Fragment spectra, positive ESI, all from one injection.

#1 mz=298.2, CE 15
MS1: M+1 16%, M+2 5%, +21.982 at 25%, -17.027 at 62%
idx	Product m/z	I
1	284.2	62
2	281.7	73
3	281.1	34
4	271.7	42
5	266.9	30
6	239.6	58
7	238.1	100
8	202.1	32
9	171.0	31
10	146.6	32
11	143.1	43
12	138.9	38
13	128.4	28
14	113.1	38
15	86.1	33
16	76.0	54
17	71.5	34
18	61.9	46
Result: Tentative composition C12H28NO5S+. This spectrum alone may not be enough to confirm it. Retention 14.2 min.

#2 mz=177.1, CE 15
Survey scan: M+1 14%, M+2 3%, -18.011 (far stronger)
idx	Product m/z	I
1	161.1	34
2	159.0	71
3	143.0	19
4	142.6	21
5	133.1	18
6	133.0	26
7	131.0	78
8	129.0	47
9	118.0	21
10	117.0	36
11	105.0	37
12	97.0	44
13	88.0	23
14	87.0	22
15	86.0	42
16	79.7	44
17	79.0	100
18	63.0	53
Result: Tentative composition C10H9O3+. This spectrum alone may not be enough to confirm it. Retention 23.9 min.

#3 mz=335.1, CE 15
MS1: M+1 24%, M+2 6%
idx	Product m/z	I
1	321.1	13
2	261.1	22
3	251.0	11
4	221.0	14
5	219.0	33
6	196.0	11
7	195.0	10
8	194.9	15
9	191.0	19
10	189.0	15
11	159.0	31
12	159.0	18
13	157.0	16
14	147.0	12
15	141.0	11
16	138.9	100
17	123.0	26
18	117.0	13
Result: Tentative composition C19H15N2O2S+. This spectrum alone may not be enough to confirm it. Retention 16.3 min.

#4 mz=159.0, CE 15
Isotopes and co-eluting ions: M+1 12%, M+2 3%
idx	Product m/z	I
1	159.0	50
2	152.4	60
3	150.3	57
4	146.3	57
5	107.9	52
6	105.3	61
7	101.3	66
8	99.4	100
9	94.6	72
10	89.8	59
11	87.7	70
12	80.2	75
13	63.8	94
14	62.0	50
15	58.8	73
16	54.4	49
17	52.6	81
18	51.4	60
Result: Tentative composition C10H7O2+. This spectrum alone may not be enough to confirm it. Retention 24.7 min.

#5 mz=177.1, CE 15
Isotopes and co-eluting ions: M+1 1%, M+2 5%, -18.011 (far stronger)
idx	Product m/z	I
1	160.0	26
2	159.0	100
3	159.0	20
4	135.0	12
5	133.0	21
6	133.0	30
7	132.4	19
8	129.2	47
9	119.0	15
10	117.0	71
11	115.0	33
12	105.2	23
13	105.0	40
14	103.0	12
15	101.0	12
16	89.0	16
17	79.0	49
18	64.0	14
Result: Tentative composition C10H9O3+. This spectrum alone may not be enough to confirm it. Retention 15.8 min.

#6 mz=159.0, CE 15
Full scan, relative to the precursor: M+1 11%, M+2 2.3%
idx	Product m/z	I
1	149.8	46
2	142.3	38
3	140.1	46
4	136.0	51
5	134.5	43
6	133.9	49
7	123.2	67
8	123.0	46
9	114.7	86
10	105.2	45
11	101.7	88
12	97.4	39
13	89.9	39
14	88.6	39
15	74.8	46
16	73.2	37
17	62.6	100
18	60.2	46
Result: Tentative composition C10H7O2+. This spectrum alone may not be enough to confirm it. Retention 20.5 min.

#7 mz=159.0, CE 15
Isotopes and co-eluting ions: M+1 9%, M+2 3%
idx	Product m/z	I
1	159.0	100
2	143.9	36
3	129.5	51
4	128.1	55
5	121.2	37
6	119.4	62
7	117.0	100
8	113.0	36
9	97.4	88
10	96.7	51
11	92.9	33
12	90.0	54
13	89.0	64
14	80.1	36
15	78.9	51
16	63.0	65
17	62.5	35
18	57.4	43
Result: Tentative composition C10H7O2+. This spectrum alone may not be enough to confirm it. Retention 15.7 min.

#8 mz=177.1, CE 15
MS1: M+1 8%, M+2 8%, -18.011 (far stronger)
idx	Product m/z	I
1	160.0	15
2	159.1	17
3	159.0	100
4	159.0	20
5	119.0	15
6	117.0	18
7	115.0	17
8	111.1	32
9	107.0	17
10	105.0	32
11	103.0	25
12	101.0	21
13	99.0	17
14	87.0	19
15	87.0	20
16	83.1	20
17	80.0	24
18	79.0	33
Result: Tentative composition C10H9O3+. This spectrum alone may not be enough to confirm it. Retention 21.8 min.

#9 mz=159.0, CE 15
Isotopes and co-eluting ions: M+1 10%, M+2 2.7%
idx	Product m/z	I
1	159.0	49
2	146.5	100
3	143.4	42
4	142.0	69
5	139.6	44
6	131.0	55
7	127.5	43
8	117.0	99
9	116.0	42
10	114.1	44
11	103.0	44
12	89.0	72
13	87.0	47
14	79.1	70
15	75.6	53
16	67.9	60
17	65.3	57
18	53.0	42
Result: Tentative composition C10H7O2+. This spectrum alone may not be enough to confirm it. Retention 22.4 min.

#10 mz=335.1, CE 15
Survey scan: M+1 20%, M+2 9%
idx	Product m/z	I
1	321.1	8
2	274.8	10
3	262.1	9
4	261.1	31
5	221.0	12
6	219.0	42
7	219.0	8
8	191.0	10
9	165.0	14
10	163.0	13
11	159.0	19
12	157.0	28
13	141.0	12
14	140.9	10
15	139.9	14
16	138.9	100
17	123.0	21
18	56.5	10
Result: Tentative composition C19H15N2O2S+. This spectrum alone may not be enough to confirm it. Retention 18.4 min.

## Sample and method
Acquired on: Waters SYNAPT G2-S
